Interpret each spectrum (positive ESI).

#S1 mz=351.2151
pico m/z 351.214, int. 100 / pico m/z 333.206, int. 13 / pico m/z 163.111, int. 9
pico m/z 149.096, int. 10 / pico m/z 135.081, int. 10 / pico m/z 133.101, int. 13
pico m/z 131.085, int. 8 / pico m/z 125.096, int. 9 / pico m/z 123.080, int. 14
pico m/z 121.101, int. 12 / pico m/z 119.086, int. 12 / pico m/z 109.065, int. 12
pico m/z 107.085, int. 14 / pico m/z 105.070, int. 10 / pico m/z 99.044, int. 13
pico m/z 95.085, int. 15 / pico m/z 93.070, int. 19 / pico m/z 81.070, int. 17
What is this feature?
Losses from the precursor: H2O to 333.206. Best ion formula, uncertain: C18H32NaO5+. Confidence 0.58. It comes off at 264 s.

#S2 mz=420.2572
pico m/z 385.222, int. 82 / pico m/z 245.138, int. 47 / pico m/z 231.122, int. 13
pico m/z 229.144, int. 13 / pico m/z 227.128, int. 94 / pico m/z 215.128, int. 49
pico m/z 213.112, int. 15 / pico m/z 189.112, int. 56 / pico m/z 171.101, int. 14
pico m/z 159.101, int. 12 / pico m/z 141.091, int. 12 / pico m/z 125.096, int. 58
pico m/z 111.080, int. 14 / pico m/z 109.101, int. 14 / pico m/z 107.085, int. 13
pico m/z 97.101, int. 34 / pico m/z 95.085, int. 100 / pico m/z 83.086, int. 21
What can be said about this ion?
Best ion formula, uncertain: C20H38NO8+. It comes off at 261 s.

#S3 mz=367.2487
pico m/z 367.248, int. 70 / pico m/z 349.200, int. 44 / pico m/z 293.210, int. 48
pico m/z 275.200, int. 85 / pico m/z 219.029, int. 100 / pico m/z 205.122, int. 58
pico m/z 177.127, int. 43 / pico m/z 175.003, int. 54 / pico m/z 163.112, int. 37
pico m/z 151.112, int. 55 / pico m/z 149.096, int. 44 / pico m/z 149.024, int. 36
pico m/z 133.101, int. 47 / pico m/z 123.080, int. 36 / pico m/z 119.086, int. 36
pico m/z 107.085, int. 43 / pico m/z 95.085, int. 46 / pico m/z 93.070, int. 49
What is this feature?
C21H35O5+; most likely C21H34O5 as [M+H]+. No structure assigned. A better scan would help confirm this. Confidence 0.80. It comes off at 254 s.

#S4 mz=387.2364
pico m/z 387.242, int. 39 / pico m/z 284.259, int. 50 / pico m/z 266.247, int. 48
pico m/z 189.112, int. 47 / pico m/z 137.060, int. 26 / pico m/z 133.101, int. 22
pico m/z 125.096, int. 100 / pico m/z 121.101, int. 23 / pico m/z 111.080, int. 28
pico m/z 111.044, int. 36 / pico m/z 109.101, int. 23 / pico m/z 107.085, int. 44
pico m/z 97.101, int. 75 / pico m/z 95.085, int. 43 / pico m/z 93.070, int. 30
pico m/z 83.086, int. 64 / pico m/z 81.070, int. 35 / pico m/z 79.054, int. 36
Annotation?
C20H35O7+; most likely C20H34O7 as [M+H]+. No structure assigned. Confidence 0.89. It comes off at 254 s.
Possible structures for C20H34O7 [M+H]+ (probability): CCOC(=O)CCCCCCCC(=O)OC(=O)CCCCCCCC(=O)O (in silico) (14%); not listed (86%)

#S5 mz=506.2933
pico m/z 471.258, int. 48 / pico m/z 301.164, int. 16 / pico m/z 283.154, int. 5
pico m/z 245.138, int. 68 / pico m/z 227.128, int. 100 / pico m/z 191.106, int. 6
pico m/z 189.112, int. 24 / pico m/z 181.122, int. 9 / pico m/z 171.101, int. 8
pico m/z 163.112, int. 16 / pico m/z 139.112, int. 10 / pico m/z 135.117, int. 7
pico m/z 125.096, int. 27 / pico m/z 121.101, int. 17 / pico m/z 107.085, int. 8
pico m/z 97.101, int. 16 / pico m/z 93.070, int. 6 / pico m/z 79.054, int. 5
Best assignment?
Main product ions: 471.258 C24H39O9+, 245.138 C12H21O5+, 227.128 C12H19O4+, 189.112 C9H17O4+. Best ion formula, uncertain: C24H44NO10+. Confidence 0.88. It comes off at 261 s.

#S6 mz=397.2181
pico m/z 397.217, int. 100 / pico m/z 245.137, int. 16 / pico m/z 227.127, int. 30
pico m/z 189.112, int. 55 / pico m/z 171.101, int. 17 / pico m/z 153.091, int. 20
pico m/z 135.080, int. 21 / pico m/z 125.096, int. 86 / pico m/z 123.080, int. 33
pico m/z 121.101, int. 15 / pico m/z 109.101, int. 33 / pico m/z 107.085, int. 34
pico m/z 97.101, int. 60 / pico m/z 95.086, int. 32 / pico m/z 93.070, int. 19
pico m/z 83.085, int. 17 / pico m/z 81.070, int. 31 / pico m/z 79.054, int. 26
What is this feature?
Low-mass fragments fit 109.101 C8H13+, 107.085 C8H11+, 97.101 C7H13+. No confident formula. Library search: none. It comes off at 263 s.

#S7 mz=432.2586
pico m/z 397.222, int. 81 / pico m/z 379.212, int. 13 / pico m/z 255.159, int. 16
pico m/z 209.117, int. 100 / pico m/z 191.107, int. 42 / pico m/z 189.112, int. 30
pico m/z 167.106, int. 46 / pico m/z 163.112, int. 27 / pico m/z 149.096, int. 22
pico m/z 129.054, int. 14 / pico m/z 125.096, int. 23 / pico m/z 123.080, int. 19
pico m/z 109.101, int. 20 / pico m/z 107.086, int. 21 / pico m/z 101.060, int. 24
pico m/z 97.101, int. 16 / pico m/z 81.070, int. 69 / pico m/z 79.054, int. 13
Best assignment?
Losses from the precursor: H2O + NH3 to 397.222. C21H38NO8+; most likely C21H34O8 as [M+NH4]+. No structure assigned. A better scan would help confirm this. Confidence 0.93. It comes off at 253 s.

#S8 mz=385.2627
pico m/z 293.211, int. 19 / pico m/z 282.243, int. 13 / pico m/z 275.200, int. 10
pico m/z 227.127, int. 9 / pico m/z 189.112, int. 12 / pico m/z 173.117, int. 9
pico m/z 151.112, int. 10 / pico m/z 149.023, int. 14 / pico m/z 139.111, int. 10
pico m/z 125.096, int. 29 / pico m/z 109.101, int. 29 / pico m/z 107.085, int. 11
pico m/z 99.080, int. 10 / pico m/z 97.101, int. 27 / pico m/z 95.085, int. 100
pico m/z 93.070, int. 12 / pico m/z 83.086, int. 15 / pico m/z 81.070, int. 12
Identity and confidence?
Low-mass fragments fit 109.101 C8H13+, 97.101 C7H13+, 95.085 C7H11+. Candidate ion formulas, none certain: C19H37N4O2S+ 0.14. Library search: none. It comes off at 254 s.

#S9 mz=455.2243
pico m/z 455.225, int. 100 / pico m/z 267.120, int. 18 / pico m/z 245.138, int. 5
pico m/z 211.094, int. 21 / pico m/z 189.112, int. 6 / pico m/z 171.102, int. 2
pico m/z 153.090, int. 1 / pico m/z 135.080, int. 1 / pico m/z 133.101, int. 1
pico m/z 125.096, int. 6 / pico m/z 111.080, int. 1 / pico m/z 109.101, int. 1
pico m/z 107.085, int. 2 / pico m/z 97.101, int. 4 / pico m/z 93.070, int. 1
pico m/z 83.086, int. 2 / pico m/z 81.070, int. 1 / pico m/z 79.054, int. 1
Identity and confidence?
Best ion formula, uncertain: C21H36NaO9+. It comes off at 257 s.

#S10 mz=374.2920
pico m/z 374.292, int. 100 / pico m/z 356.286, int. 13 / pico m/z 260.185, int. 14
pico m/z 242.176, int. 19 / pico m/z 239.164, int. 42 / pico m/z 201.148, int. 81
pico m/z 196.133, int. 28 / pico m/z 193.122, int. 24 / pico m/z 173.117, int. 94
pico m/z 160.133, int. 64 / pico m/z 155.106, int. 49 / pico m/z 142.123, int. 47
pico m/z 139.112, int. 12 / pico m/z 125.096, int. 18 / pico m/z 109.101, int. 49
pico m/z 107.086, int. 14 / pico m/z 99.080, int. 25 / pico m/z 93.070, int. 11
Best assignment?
Low-mass fragments fit 173.117 C9H17O3+, 160.133 C8H18NO2+, 109.101 C8H13+. No confident formula. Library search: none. It comes off at 260 s.

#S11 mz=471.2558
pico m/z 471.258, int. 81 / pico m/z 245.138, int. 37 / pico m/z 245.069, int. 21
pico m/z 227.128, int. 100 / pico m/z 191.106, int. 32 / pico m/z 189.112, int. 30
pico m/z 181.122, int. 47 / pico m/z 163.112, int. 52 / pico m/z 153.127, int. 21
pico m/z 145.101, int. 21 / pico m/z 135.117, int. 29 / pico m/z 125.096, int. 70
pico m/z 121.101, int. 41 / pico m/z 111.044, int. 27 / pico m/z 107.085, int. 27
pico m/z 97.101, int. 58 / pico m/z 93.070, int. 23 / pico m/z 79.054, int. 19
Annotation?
C24H39O9+; most likely C24H38O9 as [M+H]+. No structure assigned. Confidence 0.78. It comes off at 262 s.

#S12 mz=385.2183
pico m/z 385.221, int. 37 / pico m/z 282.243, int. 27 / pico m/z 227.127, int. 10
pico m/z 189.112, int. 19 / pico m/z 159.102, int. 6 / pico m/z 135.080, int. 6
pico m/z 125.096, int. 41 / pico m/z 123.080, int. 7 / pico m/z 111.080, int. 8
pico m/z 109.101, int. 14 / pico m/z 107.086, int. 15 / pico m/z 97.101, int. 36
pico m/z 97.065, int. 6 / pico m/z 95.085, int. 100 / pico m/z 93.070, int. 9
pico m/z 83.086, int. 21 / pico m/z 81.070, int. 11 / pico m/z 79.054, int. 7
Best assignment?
Low-mass fragments fit 97.101 C7H13+, 95.085 C7H11+, 83.086 C6H11+. Candidate ion formulas, none certain: C18H34NaO7+ 0.10. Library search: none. It comes off at 260 s.

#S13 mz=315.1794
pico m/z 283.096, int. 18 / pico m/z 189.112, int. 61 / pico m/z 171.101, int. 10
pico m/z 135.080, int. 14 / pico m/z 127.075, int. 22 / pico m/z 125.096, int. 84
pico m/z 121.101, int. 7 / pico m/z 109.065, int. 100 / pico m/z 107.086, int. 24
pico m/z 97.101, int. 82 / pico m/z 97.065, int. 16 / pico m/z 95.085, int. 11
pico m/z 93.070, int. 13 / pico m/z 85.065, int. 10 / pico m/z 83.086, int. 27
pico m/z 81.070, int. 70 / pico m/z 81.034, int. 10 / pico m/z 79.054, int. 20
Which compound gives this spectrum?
C16H27O6+; most likely C16H26O6 as [M+H]+. No structure assigned. Confidence 0.83. It comes off at 260 s.

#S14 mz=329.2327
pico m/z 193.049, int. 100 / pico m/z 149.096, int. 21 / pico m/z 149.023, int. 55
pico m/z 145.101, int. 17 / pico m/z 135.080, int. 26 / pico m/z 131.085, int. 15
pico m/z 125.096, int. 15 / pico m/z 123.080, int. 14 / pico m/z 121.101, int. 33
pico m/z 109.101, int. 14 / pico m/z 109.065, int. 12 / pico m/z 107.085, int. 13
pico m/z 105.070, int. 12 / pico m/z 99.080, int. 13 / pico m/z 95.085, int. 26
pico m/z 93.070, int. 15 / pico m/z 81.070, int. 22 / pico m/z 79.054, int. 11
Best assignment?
C18H33O5+; most likely C18H32O5 as [M+H]+. No structure assigned. A better scan would help confirm this. Confidence 0.80. It comes off at 264 s.

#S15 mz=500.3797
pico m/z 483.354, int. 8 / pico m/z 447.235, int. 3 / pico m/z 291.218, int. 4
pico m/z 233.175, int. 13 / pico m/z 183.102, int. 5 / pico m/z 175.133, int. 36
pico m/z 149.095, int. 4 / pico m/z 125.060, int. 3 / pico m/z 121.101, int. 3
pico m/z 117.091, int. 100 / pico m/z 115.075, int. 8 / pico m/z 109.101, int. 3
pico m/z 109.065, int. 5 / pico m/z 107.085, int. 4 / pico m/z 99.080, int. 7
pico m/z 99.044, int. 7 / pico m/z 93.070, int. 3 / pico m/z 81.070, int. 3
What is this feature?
Fragments: 483.354 C24H51O9+, 233.175 C12H25O4+, 175.133 C9H19O3+, 117.091 C6H13O2+. [M+NH4]+ of C24H50O9, probably PPG (8), CC(O)COC(C)COC(C)COC(C)COC(C)COC(C)COC(C)COC(C)CO. Likely class: Organooxygen compounds. Confidence 0.74. It comes off at 261 s.
Possible structures for C24H50O9 [M+NH4]+ (probability): PPG (8), CC(O)COC(C)COC(C)COC(C)COC(C)COC(C)COC(C)COC(C)CO (74%); OCCCOCCCOCCCOCCCOCCCOCCCOCCCOCCCO (5%); CC(O)COC(C)COC(C)COC(C)COCC(C)OCC(C)OCC(C)OCC(C)O (4%); not listed (17%)

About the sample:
Organism listed for the study: Homo sapiens
Acquired on: Q Exactive
Study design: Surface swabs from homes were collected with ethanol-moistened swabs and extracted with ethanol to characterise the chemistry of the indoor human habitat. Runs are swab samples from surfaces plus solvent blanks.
Extract: ethanol
Setting: house
Material: surface swab
Data set: Homechem LCMS data
